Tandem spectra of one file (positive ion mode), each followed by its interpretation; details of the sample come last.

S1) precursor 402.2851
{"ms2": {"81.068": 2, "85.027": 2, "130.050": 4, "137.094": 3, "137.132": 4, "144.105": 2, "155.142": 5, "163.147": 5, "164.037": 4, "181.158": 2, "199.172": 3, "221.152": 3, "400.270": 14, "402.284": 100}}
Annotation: Fragments with one fitting formula: 163.147 C12H19+, 137.132 C10H17+, 130.050 C5H8NO3+. RT = 279 s

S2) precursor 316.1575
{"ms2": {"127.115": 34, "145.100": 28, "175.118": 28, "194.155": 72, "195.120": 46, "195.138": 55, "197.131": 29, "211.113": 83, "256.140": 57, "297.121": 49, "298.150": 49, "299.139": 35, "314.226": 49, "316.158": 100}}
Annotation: Not annotated. RT = 271 s

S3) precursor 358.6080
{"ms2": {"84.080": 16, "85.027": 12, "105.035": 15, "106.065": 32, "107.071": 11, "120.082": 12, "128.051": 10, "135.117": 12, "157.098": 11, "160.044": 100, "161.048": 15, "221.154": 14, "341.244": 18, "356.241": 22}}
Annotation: Fragments with one fitting formula: 135.117 C10H15+, 106.065 C7H8N+, 84.080 C5H10N+. Often a marker: 84.080 (lysine or pipecolate immonium); isomers are possible. RT = 274 s

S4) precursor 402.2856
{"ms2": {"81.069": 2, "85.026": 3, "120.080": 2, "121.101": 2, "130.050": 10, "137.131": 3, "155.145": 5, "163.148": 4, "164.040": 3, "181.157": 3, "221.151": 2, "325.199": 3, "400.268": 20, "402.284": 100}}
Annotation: Ion C21H40NO6+, likely [M+H]+ of C21H39NO6; structure open. RT = 278 s

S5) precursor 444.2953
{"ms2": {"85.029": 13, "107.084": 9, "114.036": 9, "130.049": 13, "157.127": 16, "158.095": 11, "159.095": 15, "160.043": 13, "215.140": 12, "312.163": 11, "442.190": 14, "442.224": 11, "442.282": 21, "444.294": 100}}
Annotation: Tentative composition C23H42NO7+. RT = 275 s

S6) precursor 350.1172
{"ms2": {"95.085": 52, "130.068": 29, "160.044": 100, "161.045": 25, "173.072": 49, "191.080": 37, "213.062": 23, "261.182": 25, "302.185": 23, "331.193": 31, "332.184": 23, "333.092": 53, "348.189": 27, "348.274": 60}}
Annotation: Precursor loses NH3 to 333.092. Fragments with one fitting formula: 95.085 C7H11+. RT = 280 s

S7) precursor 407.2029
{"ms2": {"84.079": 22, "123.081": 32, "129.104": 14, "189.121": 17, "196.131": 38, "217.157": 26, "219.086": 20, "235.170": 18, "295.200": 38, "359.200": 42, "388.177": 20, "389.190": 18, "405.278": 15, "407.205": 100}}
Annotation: Precursor loses CH4S to 359.200. Fragments with one fitting formula: 123.081 C8H11O+. RT = 266 s

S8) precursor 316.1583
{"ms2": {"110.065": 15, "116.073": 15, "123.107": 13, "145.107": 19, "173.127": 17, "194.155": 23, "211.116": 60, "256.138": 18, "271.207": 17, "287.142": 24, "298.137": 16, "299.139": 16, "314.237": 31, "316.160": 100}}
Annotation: Precursor loses C2H4O2 to 256.138. RT = 270 s

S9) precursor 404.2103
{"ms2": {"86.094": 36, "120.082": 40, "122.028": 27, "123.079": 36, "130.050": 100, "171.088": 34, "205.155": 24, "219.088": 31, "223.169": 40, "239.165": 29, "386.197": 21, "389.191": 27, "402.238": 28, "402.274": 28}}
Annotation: Fragments with one fitting formula: 130.050 C5H8NO3+. RT = 266 s

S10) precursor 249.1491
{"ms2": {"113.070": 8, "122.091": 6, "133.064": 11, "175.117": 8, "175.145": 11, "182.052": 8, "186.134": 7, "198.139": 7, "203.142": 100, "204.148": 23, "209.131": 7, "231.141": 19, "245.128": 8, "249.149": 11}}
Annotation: Composition C15H21O3+; not identified further. This scan alone may not settle the call. RT = 266 s

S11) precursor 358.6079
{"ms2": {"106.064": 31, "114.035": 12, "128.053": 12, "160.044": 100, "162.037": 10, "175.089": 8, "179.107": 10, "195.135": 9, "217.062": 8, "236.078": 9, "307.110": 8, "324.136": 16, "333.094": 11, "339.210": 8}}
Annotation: Unassigned. RT = 272 s

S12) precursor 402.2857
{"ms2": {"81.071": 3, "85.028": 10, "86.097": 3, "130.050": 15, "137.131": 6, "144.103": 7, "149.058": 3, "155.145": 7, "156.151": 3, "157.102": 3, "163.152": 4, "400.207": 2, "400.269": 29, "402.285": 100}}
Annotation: Composition C21H40NO6+; not identified further. This scan alone may not settle the call. RT = 277 s

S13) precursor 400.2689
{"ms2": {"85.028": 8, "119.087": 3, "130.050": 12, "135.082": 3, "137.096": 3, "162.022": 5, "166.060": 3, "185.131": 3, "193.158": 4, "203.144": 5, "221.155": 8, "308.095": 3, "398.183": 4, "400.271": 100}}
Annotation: Ion C21H38NO6+, likely [M+H]+ of C21H37NO6; structure open. RT = 272 s

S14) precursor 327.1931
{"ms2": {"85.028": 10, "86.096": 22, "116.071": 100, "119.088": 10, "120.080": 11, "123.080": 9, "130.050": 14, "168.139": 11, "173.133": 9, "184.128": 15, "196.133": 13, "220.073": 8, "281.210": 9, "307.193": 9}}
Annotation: Tentative composition C16H27N2O5+. This scan alone may not settle the call. Estimated probability 0.64. RT = 276 s.
Assigned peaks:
- 196.133 C11H18NO2+ (loss of C5H9NO3)
- 173.133 C13H17+ (loss of C3H10N2O5)
- 130.050 C5H8NO3+ (loss of C11H19NO2)
- 123.080 C8H11O+
- 120.080 C8H10N+
- 116.071 C5H10NO2+
- 86.096 C5H12N+
- 85.028 C4H5O2+

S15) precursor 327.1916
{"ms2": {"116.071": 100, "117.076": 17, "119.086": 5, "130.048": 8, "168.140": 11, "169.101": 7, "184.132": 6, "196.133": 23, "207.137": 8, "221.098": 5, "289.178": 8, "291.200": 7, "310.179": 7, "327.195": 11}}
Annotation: Tentative composition C16H27N2O5+. Estimated probability 0.58. RT = 277 s.
Assigned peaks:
- 327.195 precursor
- 207.137 C13H19O2+ (loss of C3H8N2O3)
- 196.133 C11H18NO2+ (loss of C5H9NO3)
- 184.132 C10H18NO2+ (loss of C6H9NO3)
- 169.101 C13H13+ (loss of C3H14N2O5)
- 119.086 C9H11+
- 116.071 C5H10NO2+

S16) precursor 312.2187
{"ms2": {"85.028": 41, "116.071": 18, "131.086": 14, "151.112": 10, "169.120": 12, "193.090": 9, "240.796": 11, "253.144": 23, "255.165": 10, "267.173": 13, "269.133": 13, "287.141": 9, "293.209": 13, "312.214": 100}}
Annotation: Fragments with one fitting formula: 151.112 C10H15O+, 116.071 C5H10NO2+, 85.028 C4H5O2+. RT = 276 s

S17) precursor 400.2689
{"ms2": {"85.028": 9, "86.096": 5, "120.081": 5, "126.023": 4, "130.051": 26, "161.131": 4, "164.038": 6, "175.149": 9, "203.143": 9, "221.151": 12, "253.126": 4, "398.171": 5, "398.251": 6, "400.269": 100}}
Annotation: Tentative composition C21H38NO6+. This scan alone may not settle the call. RT = 273 s

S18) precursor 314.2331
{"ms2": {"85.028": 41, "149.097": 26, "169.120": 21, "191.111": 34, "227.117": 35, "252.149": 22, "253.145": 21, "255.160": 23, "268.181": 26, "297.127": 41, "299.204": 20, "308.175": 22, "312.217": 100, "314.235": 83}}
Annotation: Precursor loses C3H9N to 255.160. Fragments with one fitting formula: 85.028 C4H5O2+. RT = 275 s

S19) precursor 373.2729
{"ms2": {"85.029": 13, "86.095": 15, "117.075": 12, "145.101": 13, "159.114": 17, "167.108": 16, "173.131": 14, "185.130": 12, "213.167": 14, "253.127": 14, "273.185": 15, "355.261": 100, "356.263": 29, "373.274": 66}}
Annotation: Precursor loses H2O to 355.261. Fragments with one fitting formula: 145.101 C11H13+, 85.029 C4H5O2+. RT = 281 s

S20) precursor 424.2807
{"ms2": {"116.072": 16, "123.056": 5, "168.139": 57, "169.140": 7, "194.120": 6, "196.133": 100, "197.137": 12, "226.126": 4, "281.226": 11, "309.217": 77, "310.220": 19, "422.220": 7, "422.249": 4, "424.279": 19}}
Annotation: Tentative composition C22H38N3O5+. This scan alone may not settle the call. Estimated probability 0.69. RT = 282 s.
Assigned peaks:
- 424.279 precursor
- 309.217 C17H29N2O3+ (loss of C5H9NO2)
- 281.226 C21H29+ (loss of CH9N3O5)
- 196.133 C11H18NO2+
- 168.139 C10H18NO+
- 123.056 C6H7N2O+

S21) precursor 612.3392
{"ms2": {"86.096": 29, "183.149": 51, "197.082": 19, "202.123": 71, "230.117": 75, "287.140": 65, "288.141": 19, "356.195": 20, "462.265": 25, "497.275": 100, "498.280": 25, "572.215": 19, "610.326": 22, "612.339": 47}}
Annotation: Ion C32H46N5O7+, likely [M+H]+ of C32H45N5O7; structure open. Estimated probability 0.88. RT = 268 s.
Assigned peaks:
- 612.339 precursor
- 497.275 C27H37N4O5+ (loss of C5H9NO2)
- 287.140 C16H19N2O3+
- 230.117 C14H16NO2+
- 202.123 C13H16NO+
- 183.149 C10H19N2O+
- 86.096 C5H12N+

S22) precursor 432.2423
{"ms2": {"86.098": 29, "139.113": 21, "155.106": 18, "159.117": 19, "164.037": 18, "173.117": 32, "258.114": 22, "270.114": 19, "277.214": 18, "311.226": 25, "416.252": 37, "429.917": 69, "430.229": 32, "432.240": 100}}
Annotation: Fragments with one fitting formula: 159.117 C12H15+. RT = 271 s

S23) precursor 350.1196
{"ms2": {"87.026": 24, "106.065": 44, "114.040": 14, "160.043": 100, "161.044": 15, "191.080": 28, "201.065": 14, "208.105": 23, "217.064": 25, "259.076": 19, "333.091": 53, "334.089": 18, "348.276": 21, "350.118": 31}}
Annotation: Fragments with one fitting formula: 106.065 C7H8N+. RT = 278 s

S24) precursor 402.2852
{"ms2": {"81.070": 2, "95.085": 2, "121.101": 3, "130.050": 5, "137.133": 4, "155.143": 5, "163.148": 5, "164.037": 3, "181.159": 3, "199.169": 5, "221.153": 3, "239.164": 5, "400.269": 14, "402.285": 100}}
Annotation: Ion C21H40NO6+, likely [M+H]+ of C21H39NO6; structure open. Estimated probability 0.86. RT = 281 s.
Assigned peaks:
- 402.285 precursor
- 239.164 C14H23O3+ (loss of C7H17NO3)
- 221.153 C14H21O2+ (loss of C7H19NO4)
- 199.169 C12H23O2+
- 181.159 C12H21O+
- 163.148 C12H19+
- 155.143 C10H19O+
- 137.133 C10H17+
- 130.050 C5H8NO3+
- 121.101 C9H13+
- 95.085 C7H11+
- 81.070 C6H9+

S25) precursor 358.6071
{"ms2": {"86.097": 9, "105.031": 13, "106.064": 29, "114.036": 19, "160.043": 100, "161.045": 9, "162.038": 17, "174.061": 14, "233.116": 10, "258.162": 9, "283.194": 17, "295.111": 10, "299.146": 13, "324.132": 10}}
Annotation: Fragments with one fitting formula: 106.064 C7H8N+, 86.097 C5H12N+. RT = 274 s

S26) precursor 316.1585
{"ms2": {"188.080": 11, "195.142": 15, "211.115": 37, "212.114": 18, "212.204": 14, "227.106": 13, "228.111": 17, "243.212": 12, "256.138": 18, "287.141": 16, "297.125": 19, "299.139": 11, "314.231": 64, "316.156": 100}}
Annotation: Precursor loses C2H4O2 to 256.138. RT = 272 s

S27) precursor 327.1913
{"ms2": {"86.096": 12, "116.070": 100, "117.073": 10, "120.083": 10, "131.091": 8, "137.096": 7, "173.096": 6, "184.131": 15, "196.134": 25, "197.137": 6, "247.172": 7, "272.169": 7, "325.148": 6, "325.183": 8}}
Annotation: Tentative composition C16H27N2O5+. This scan alone may not settle the call. RT = 279 s

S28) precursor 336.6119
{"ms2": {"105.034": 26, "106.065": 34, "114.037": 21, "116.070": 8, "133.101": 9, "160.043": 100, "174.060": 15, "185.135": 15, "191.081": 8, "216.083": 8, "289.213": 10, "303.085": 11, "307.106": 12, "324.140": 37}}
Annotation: Fragments with one fitting formula: 133.101 C10H13+, 116.070 C5H10NO2+, 106.065 C7H8N+. RT = 279 s

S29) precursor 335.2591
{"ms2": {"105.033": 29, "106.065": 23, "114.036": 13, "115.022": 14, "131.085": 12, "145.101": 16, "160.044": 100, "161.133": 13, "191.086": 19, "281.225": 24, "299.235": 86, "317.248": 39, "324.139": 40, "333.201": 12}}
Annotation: Ion C21H35O3+, likely [M+H]+ of C21H34O3; structure open. Much of the strong signal is not assigned to this ion. RT = 281 s

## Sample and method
Organism or sample type: Mus musculus
Acquired on: maXis
Strain: C57Bl/6
Time: 11 months
Material: feces
Method: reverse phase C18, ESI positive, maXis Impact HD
Extract: ethanol-water (9:1)
Treatment: high-fat diet
Antibiotics: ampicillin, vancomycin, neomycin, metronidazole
Health: NASH, obesity, HCC, ABX
Study: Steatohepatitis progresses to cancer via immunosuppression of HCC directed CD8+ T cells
